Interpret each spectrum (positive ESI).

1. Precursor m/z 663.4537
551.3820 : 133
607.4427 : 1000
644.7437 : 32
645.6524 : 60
Composition C42H64O4P+; not identified further. A better scan would help confirm this. Some main peaks are unassigned, so the spectrum may be mixed. It comes off at 62.7 min.

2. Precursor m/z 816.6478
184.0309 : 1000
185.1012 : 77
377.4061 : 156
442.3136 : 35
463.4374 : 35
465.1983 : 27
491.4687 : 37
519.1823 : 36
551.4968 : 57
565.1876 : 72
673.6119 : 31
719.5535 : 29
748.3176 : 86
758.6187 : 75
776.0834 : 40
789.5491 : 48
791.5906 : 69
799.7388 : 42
Likely formula C46H90NO8P ([M+H]+, ion C46H91NO8P+). Likely class: Glycerophospholipids. Estimated probability 0.74. It comes off at 62.8 min.

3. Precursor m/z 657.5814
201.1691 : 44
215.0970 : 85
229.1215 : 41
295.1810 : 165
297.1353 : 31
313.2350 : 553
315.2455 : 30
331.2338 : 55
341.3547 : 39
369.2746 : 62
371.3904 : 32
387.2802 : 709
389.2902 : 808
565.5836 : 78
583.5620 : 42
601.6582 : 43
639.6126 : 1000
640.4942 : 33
Composition C43H77O4+; not identified further. A better scan would help confirm this. Some main peaks are unassigned, so the spectrum may be mixed. It comes off at 62.8 min.

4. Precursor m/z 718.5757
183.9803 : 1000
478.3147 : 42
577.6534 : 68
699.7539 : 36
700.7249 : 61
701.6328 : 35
Best ion formula, uncertain: C40H81NO7P+. A better scan would help confirm this. It comes off at 63.0 min.

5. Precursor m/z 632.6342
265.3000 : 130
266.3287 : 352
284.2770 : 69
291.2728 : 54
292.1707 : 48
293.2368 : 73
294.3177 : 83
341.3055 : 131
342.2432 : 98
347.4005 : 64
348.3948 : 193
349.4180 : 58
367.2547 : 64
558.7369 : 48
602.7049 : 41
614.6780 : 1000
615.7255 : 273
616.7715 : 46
Composition C42H82NO2+; not identified further. A better scan would help confirm this. It comes off at 63.0 min.

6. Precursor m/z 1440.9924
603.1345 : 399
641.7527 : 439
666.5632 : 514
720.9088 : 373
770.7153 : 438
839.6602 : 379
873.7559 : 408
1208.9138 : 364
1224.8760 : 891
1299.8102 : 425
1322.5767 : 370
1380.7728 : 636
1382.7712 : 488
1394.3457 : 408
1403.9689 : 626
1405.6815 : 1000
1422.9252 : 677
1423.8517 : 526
Best ion formula, uncertain: C79H144NO17P2+. Some main peaks are unassigned, so the spectrum may be mixed. It comes off at 63.0 min.

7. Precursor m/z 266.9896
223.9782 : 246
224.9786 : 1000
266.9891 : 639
Likely inorganic or metal-containing ion. Estimated probability 0.80. It comes off at 63.1 min.

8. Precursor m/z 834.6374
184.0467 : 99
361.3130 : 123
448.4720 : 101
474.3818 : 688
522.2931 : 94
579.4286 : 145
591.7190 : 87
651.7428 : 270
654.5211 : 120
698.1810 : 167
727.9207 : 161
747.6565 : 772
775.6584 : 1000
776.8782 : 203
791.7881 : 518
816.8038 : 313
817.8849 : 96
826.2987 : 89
Best ion formula, uncertain: C49H89NO7P+. It comes off at 63.3 min.

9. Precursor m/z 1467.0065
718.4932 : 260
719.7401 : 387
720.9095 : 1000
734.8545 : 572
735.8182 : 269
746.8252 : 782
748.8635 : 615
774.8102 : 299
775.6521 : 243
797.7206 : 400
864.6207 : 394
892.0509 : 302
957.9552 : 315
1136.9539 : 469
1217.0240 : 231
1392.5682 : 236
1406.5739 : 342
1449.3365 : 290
Best ion formula, uncertain: C81H146NO17P2+. Some main peaks are unassigned, so the spectrum may be mixed. It comes off at 63.3 min.

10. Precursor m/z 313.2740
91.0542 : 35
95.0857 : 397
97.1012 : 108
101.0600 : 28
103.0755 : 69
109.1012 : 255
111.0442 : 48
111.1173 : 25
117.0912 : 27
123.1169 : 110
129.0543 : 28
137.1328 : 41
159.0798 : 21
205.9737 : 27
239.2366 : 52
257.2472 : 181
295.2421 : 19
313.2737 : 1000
Probably MG 16:0, C19H38O4, as [M+H-H2O]+. Estimated probability 0.72. It comes off at 63.3 min.
Peak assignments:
m/z 313.2737 C19H37O3+ (precursor)
m/z 257.2472 C16H33O2+ (C3H4O lost)
m/z 239.2366 C16H31O+ (C3H6O2 lost)
m/z 137.1328 C10H17+
m/z 129.0543 C6H9O3+
m/z 123.1169 C9H15+
m/z 117.0912 C6H13O2+
m/z 111.1173 C8H15+
m/z 111.0442 C6H7O2+
m/z 109.1012 C8H13+
m/z 103.0755 C5H11O2+
m/z 101.0600 C5H9O2+
m/z 97.1012 C7H13+
m/z 95.0857 C7H11+
m/z 91.0542 C7H7+

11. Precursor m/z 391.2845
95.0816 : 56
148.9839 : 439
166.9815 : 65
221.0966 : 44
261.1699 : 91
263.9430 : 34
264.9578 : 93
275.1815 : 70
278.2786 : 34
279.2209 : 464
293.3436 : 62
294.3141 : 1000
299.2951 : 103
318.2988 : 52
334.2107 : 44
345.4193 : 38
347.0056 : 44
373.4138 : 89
Best ion formula, uncertain: C24H39O4+. A better scan would help confirm this. Some main peaks are unassigned, so the spectrum may be mixed. It comes off at 63.4 min.

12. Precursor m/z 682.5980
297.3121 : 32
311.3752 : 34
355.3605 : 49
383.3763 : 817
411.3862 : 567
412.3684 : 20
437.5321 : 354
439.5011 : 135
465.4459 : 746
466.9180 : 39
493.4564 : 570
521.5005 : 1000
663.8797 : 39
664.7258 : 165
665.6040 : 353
Composition C41H80NO6+; not identified further. A better scan would help confirm this. It comes off at 63.6 min.

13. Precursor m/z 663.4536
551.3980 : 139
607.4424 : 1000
Composition C42H64O4P+; not identified further. A better scan would help confirm this. Some main peaks are unassigned, so the spectrum may be mixed. It comes off at 63.7 min.

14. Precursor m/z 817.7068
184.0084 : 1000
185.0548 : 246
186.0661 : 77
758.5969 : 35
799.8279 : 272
Best ion formula, uncertain: C47H96N2O6P+. The selected precursor is its M+2 isotope peak. It comes off at 63.9 min.

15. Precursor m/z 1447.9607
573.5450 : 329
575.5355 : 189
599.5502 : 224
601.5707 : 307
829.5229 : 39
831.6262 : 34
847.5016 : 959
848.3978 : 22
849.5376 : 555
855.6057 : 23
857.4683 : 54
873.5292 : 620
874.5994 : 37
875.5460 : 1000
Best ion formula, uncertain: C79H142NaO17P2+. This ion alone may not settle the call. Some main peaks are unassigned, so the spectrum may be mixed. It comes off at 64.0 min.

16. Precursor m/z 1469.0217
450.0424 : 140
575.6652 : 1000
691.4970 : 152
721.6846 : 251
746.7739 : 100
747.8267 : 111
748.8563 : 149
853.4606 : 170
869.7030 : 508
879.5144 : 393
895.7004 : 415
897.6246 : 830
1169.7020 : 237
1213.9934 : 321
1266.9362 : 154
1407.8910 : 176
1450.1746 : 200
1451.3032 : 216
Best ion formula, uncertain: C81H148NO17P2+. Some main peaks are unassigned, so the spectrum may be mixed. It comes off at 64.1 min.

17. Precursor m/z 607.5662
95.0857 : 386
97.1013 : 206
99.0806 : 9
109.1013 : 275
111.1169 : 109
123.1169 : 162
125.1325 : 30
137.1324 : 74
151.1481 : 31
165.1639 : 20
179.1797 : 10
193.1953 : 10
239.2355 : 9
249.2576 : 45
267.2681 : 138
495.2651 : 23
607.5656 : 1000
Composition C39H75O4+; not identified further. Likely class: Glycerolipids. Estimated probability 1.00. It comes off at 64.1 min.
Peak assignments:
m/z 607.5656 C39H75O4+ (precursor)
m/z 267.2681 C18H35O+
m/z 249.2576 C18H33+
m/z 165.1639 C12H21+
m/z 151.1481 C11H19+
m/z 137.1324 C10H17+
m/z 125.1325 C9H17+
m/z 123.1169 C9H15+
m/z 111.1169 C8H15+
m/z 109.1013 C8H13+
m/z 97.1013 C7H13+
m/z 95.0857 C7H11+

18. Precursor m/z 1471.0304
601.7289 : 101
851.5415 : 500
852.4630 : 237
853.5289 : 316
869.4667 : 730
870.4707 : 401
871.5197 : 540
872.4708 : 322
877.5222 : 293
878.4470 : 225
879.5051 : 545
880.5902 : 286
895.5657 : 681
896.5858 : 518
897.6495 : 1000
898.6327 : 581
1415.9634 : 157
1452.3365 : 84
Best ion formula, uncertain: C81H148NO17P2+. The selected precursor is its M+2 isotope peak. It comes off at 64.1 min.

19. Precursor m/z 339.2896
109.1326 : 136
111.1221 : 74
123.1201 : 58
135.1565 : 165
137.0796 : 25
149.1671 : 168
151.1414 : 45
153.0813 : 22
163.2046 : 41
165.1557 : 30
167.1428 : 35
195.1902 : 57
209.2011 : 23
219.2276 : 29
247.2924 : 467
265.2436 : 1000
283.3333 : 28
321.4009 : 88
Composition C21H39O3+; not identified further. A better scan would help confirm this. Some main peaks are unassigned, so the spectrum may be mixed. It comes off at 64.2 min.

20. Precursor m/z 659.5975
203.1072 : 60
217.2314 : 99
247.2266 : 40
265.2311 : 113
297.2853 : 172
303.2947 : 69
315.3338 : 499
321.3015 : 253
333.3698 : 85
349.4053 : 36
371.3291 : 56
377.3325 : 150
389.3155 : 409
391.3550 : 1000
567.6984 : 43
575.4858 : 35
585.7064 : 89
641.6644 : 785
Composition C43H79O4+; not identified further. A better scan would help confirm this. It comes off at 64.2 min.

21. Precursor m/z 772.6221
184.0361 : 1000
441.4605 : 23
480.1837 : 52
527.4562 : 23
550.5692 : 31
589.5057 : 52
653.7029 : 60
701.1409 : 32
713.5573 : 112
Best ion formula, uncertain: C44H87NO7P+. Estimated probability 0.55. It comes off at 64.2 min.
Peak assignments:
m/z 184.0361 C4H11NO5P+

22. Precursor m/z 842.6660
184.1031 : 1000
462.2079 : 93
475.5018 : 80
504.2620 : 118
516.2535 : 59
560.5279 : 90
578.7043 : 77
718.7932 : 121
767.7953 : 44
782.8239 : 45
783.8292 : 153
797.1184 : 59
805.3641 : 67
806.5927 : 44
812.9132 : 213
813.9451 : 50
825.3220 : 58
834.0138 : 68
Best ion formula, uncertain: C48H93NO8P+. A better scan would help confirm this. It comes off at 64.3 min.

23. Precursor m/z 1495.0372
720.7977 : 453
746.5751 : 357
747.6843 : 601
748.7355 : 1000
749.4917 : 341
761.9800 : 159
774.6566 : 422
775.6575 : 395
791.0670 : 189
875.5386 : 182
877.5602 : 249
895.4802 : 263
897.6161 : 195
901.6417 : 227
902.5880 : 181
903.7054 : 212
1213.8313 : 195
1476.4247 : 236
Best ion formula, uncertain: C83H150NO17P2+. Some main peaks are unassigned, so the spectrum may be mixed. It comes off at 64.6 min.

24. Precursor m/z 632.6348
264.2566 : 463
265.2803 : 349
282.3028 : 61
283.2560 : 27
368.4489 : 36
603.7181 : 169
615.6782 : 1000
Composition C42H82NO2+; not identified further. A better scan would help confirm this. Some main peaks are unassigned, so the spectrum may be mixed. It comes off at 64.6 min.

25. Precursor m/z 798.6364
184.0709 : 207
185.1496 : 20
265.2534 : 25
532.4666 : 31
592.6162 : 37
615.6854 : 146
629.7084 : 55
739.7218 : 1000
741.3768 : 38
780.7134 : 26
Best ion formula, uncertain: C46H89NO7P+. Some main peaks are unassigned, so the spectrum may be mixed. It comes off at 64.8 min.

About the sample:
Organism: Homo sapiens
MS platform: LTQ Orbitrap Velos
Extract: MPLEx chloroform/methanol, organic phase (lipids)
Treatment: mock infection
Strain: Calu-3
Material: cultured lung cells, lipid extract
Method: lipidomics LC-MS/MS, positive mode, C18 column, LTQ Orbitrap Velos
Time: 12 h
Study: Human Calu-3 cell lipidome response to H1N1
